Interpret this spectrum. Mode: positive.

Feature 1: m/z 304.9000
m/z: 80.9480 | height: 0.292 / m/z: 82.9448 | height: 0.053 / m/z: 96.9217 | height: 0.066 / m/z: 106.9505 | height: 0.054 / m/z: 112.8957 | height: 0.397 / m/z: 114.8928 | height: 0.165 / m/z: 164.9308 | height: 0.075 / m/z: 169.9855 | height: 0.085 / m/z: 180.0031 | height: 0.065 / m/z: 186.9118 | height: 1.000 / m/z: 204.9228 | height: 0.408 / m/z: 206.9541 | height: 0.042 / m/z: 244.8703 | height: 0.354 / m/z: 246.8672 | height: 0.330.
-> Likely inorganic or metal-containing ion. Elutes at 15 s.

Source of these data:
Sample origin: Rattus norvegicus
MS platform: Q Exactive
Study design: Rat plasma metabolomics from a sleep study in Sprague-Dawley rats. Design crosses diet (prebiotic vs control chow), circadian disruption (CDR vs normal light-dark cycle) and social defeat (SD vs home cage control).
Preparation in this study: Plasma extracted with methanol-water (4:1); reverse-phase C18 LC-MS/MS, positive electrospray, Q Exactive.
This injection: treatment: control diet; time: day 60; material: blood plasma; light cycle: normal light-dark; latitude and longitude as deposited: 40.10 N, 102.50 W; method: C18 reverse phase, positive mode, Q Exactive; extract: methanol-water (4:1); strain: Sprague-Dawley
Study: ONR Primary - Rat - plasma
